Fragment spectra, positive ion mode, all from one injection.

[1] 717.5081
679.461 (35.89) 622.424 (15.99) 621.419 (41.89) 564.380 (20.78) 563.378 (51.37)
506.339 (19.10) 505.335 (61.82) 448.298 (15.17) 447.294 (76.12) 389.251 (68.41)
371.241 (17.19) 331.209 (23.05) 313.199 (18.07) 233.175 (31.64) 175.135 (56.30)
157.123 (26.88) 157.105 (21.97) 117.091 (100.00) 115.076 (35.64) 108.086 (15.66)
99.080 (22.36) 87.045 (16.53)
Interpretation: Tentative formulas, best first: C46H69O6+ 0.22. By mass alone: 87.045 C4H7O2+. RT = 9.3 min

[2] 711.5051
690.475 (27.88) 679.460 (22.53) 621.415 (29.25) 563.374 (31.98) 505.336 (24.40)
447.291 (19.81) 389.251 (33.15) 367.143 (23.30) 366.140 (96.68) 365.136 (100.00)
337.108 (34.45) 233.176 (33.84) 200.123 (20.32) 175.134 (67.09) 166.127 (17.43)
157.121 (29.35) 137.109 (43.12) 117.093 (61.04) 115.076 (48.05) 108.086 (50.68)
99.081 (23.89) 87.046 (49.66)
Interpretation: By mass alone: 137.109 C8H13N2+, 87.046 C4H7O2+. RT = 9.4 min

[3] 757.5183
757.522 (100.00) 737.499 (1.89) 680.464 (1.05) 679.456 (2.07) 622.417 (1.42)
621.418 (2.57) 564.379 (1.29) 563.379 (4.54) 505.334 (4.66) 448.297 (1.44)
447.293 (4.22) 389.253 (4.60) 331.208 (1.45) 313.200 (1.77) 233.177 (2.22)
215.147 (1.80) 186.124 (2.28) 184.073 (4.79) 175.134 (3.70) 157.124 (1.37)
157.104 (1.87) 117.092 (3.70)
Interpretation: Best ion formula, uncertain: C42H75N2NaO6P+. This ion alone may not settle the call. Confidence 0.81. RT = 9.4 min.
Assigned peaks: m/z 117.092 C6H13O2+ | m/z 157.124 C9H17O2+ | m/z 175.134 C9H19O3+ | m/z 186.124 C11H17NNa+ | m/z 447.293 C20H45N2NaO5P+ | m/z 757.522 precursor

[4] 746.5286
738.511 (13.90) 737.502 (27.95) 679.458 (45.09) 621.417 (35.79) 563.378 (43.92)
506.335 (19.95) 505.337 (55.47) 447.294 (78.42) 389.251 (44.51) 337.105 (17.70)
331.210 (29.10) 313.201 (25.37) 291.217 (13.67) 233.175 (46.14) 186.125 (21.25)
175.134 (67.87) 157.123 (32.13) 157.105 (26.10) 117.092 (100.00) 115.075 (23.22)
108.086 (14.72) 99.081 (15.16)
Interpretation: Tentative formulas, best first: C40H77NO9P+ 0.14. RT = 9.4 min

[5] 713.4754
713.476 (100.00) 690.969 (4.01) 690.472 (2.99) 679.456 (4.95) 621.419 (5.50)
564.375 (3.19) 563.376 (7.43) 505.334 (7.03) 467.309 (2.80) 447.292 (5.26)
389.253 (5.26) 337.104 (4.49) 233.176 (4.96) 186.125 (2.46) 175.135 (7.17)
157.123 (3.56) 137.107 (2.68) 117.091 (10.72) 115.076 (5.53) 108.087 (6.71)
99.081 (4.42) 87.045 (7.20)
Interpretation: By mass alone: 87.045 C4H7O2+. RT = 9.4 min

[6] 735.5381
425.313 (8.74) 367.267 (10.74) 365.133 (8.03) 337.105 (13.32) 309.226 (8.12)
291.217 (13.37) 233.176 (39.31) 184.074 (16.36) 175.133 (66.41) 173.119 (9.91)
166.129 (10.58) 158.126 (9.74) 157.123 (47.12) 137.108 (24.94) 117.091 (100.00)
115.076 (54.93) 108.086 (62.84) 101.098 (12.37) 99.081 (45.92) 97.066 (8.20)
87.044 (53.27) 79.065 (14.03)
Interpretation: Best ion formula, uncertain: C42H76N2O6P+. A better scan would help confirm this. Confidence 0.78. RT = 9.5 min.
Assigned peaks: m/z 87.044 C4H7O2+ | m/z 97.066 C6H9O+ | m/z 99.081 C6H11O+ | m/z 101.098 C6H13O+ | m/z 115.076 C6H11O2+ | m/z 117.091 C6H13O2+ | m/z 157.123 C9H17O2+ | m/z 175.133 C9H19O3+ | m/z 184.074 C5H15NO4P+ | m/z 367.267 C25H35O2+

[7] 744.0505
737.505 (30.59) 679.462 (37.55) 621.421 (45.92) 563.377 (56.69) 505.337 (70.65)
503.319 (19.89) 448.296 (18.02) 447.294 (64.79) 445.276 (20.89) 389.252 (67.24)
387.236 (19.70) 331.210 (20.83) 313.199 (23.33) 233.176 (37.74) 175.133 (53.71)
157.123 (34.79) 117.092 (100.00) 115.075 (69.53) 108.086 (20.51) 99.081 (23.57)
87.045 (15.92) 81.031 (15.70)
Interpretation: By mass alone: 87.045 C4H7O2+. RT = 9.5 min

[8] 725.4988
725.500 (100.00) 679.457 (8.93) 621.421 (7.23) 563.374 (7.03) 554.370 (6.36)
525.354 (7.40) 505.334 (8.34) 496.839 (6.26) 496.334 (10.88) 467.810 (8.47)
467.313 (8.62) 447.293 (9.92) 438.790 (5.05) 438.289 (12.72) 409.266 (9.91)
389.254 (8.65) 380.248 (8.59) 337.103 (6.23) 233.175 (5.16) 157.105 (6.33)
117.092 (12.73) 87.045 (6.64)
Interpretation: Losses from the precursor: C2H6O to 679.457. By mass alone: 87.045 C4H7O2+. RT = 9.6 min

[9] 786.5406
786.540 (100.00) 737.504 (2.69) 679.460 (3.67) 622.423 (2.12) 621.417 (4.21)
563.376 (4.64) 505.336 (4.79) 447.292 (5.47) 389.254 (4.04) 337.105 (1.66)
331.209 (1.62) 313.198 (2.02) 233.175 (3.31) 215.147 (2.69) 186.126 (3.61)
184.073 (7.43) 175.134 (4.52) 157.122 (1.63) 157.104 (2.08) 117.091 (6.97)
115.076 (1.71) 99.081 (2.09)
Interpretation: Best ion formula, uncertain: C44H78NNaO7P+. This ion alone may not settle the call. Confidence 0.80. RT = 9.6 min.
Assigned peaks: m/z 99.081 C6H11O+ | m/z 115.076 C6H11O2+ | m/z 117.091 C6H13O2+ | m/z 157.122 C9H17O2+ | m/z 175.134 C9H19O3+ | m/z 233.175 C12H25O4+ | m/z 786.540 precursor

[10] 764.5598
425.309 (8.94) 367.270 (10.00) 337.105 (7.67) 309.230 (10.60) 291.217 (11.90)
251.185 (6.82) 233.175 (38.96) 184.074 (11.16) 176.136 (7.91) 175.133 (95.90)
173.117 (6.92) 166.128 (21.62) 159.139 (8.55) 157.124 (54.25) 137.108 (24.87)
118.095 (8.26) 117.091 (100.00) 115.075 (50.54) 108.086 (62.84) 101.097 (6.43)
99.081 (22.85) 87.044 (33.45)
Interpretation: Likely the lipid PC O-36:6 (C44H78NO7P, [M+H]+). A better scan would help confirm this. Confidence 0.75. RT = 9.7 min.
Assigned peaks: m/z 87.044 C4H7O2+ | m/z 99.081 C6H11O+ | m/z 101.097 C6H13O+ | m/z 115.075 C6H11O2+ | m/z 117.091 C6H13O2+ | m/z 157.124 C9H17O2+ | m/z 159.139 C9H19O2+ | m/z 173.117 C9H17O3+ | m/z 175.133 C9H19O3+ | m/z 184.074 C5H15NO4P+ | m/z 233.175 C12H25O4+ | m/z 425.309 C28H41O3+

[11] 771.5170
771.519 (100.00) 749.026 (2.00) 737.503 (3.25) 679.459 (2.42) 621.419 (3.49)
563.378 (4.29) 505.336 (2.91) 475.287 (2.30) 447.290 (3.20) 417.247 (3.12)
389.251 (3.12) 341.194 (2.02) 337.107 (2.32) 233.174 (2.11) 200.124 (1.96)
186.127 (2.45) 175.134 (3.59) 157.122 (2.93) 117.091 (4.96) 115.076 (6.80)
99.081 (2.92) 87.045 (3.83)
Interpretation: Best ion formula, uncertain: C42H76O10P+. RT = 9.8 min.
Assigned peaks: m/z 87.045 C4H7O2+ | m/z 99.081 C6H11O+ | m/z 115.076 C6H11O2+ | m/z 117.091 C6H13O2+ | m/z 157.122 C9H17O2+ | m/z 175.134 C9H19O3+ | m/z 233.174 C12H25O4+ | m/z 447.290 C23H44O6P+ | m/z 679.459 C35H68O10P+ (loss of C7H8) | m/z 771.519 precursor

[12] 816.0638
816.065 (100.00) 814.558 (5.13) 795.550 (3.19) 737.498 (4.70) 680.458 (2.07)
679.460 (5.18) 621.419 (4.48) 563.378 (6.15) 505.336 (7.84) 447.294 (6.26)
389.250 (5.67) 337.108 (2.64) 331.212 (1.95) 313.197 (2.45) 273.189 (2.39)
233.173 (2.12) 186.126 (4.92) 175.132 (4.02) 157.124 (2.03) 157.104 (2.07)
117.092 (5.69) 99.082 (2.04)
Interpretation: By mass alone: 157.124 C9H17O2+. RT = 9.8 min

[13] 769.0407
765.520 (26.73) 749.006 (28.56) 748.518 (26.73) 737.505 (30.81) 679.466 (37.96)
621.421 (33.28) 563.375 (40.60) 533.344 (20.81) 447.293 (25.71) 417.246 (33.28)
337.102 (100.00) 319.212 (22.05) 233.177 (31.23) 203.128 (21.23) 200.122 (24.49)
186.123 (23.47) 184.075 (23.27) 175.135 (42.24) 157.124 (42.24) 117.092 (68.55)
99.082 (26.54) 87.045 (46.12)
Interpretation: By mass alone: 99.082 C6H11O+, 87.045 C4H7O2+. RT = 9.8 min

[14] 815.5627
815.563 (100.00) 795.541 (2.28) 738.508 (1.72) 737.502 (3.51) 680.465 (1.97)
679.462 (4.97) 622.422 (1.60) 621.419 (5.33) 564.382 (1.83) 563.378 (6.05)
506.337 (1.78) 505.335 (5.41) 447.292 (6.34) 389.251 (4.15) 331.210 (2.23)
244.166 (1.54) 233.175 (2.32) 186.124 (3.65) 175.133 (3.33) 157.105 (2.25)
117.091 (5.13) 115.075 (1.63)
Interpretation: Best ion formula, uncertain: C46H81NaO8P+. This ion alone may not settle the call. RT = 9.8 min

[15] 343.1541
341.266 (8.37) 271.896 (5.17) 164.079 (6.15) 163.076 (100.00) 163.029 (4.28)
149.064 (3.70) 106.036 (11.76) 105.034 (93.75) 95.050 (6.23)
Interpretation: Tentatively Di(propylene glycol) dibenzoate, CC(COCC(C)OC(=O)c1ccccc1)OC(=O)c1ccccc1 (C20H22O5, [M+H]+). Likely class: Benzene and substituted derivatives. Confidence 0.60. RT = 10.0 min.
Possible structures for C20H22O5 [M+H]+ (probability): 0.60 Di(propylene glycol) dibenzoate, CC(COCC(C)OC(=O)c1ccccc1)OC(=O)c1ccccc1 | 0.11 2-(2-benzoyloxypropoxy)propyl benzoate, CC(COC(=O)c1ccccc1)OCC(C)OC(=O)c1ccccc1 | 0.10 3-(3-benzoyloxypropoxy)propyl benzoate, O=C(OCCCOCCCOC(=O)c1ccccc1)c1ccccc1 | 0.09 2-(1-benzoyloxypropan-2-yloxy)propyl benzoate, CC(COC(=O)c1ccccc1)OC(C)COC(=O)c1ccccc1 | 0.10 none of these
Assigned peaks: m/z 95.050 C6H7O+ | m/z 105.034 C7H5O+ | m/z 163.076 C10H11O2+

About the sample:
Sample origin: Homo sapiens
Acquired on: maXis
Preparation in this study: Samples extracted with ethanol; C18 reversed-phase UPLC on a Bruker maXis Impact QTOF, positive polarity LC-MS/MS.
Clinical group: healthy late preterm infant
Method: C18 RP-UPLC maXis Impact positive mode
Material: oral cavity swab
